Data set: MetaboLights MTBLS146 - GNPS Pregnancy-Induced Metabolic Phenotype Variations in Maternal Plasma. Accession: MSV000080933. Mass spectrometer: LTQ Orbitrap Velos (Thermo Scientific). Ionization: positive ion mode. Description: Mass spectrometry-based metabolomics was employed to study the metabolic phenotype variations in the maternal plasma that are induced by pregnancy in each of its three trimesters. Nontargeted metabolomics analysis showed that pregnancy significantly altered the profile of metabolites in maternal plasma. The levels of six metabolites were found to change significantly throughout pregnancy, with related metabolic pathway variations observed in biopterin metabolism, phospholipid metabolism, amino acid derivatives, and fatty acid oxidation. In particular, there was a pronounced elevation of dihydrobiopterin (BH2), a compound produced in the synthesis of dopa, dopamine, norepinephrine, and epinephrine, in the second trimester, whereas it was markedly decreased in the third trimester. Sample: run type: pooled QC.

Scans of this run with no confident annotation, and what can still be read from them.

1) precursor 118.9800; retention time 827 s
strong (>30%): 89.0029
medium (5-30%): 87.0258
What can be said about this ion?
Likely inorganic or metal-containing ion. This scan alone may not settle the call. Estimated probability 0.78.

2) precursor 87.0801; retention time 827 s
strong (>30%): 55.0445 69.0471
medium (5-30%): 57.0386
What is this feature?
Best ion formula, uncertain: C5H11O+. This scan alone may not settle the call. Some main peaks are unassigned, so the spectrum may be mixed.

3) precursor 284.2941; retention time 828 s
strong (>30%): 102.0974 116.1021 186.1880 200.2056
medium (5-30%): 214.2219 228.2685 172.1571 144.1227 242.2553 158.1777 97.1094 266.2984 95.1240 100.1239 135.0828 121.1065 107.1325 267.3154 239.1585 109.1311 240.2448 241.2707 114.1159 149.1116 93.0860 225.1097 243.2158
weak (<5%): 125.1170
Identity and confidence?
Best ion formula, uncertain: C18H38NO+. Some main peaks are unassigned, so the spectrum may be mixed.

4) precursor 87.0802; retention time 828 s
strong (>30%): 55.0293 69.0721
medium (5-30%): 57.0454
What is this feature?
Composition C5H11O+; not identified further. This scan alone may not settle the call. Some main peaks are unassigned, so the spectrum may be mixed.

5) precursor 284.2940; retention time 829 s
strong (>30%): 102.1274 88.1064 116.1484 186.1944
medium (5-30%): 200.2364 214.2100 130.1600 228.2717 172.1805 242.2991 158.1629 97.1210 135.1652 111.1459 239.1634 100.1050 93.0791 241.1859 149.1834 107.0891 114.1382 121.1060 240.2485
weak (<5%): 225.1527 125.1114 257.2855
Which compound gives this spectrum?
Best ion formula, uncertain: C18H38NO+. Some main peaks are unassigned, so the spectrum may be mixed.

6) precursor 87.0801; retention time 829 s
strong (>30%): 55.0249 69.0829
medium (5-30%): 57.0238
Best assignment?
Best ion formula, uncertain: C5H11O+. This scan alone may not settle the call. Some main peaks are unassigned, so the spectrum may be mixed.

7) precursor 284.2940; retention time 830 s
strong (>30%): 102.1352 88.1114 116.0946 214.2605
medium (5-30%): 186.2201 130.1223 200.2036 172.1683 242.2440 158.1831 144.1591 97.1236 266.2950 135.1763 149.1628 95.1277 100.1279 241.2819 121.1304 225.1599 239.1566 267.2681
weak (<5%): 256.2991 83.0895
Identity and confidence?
Best ion formula, uncertain: C18H38NO+. Some main peaks are unassigned, so the spectrum may be mixed.

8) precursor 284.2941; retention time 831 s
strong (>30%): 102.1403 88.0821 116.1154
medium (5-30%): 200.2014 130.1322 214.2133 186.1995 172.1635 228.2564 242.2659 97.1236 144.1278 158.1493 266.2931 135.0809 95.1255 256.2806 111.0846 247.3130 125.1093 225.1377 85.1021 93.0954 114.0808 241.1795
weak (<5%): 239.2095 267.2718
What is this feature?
Best ion formula, uncertain: C18H38NO+. Some main peaks are unassigned, so the spectrum may be mixed.

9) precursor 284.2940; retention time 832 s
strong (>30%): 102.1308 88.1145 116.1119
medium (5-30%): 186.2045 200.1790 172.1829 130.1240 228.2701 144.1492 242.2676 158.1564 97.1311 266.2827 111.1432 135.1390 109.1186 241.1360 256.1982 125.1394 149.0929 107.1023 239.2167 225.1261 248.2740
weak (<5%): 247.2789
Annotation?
Best ion formula, uncertain: C18H38NO+. Some main peaks are unassigned, so the spectrum may be mixed.

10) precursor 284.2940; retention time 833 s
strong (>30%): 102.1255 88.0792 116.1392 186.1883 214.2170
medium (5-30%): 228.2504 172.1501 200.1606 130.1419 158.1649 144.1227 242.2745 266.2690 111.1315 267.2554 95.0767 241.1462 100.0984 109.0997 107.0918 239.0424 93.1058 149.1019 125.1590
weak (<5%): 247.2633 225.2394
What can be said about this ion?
Best ion formula, uncertain: C18H38NO+. This scan alone may not settle the call. Some main peaks are unassigned, so the spectrum may be mixed.

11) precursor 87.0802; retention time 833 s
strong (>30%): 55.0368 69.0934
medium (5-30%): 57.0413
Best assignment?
Best ion formula, uncertain: C5H11O+. This scan alone may not settle the call. Some main peaks are unassigned, so the spectrum may be mixed.

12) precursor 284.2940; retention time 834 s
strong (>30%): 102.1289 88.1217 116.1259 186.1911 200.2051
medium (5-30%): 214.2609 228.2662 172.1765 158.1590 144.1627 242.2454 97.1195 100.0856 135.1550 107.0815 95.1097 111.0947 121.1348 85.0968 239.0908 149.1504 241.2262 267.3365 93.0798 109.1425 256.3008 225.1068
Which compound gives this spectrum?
Best ion formula, uncertain: C18H38NO+. This scan alone may not settle the call. Some main peaks are unassigned, so the spectrum may be mixed.

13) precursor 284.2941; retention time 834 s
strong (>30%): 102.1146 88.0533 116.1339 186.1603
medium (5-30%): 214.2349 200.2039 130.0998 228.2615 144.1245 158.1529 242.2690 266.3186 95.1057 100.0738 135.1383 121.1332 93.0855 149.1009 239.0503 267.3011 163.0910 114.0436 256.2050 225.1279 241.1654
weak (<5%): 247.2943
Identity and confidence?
Best ion formula, uncertain: C18H38NO+. Some main peaks are unassigned, so the spectrum may be mixed.

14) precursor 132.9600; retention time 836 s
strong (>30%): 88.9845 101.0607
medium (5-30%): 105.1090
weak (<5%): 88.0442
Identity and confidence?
Likely inorganic or metal-containing ion. This scan alone may not settle the call. Estimated probability 0.78.

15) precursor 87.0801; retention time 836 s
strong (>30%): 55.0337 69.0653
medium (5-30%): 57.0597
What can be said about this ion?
Composition C5H11O+; not identified further. This scan alone may not settle the call. Some main peaks are unassigned, so the spectrum may be mixed.

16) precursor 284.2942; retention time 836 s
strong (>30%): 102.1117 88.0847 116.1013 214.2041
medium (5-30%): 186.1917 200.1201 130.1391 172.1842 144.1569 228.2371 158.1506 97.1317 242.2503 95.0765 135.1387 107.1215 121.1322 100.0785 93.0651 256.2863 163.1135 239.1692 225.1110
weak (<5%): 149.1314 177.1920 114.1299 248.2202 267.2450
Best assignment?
Best ion formula, uncertain: C18H38NO+. This scan alone may not settle the call. Some main peaks are unassigned, so the spectrum may be mixed.

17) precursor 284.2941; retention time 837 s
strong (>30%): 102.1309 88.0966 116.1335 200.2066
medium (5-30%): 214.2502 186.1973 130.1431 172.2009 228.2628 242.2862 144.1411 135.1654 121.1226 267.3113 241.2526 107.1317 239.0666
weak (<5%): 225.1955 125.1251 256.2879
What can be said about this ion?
Best ion formula, uncertain: C18H38NO+. This scan alone may not settle the call. Some main peaks are unassigned, so the spectrum may be mixed.

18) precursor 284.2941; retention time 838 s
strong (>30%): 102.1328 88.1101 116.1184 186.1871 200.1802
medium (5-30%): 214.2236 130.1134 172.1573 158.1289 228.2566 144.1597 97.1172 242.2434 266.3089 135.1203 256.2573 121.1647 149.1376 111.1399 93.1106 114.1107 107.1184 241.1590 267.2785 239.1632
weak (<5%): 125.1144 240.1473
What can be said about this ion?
Best ion formula, uncertain: C18H38NO+. Some main peaks are unassigned, so the spectrum may be mixed.

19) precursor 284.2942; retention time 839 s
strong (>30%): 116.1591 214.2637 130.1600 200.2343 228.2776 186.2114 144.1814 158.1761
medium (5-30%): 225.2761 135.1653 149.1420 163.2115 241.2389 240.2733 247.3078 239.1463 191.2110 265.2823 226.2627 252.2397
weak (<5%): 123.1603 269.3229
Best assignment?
Best ion formula, uncertain: C18H38NO+. Some main peaks are unassigned, so the spectrum may be mixed.
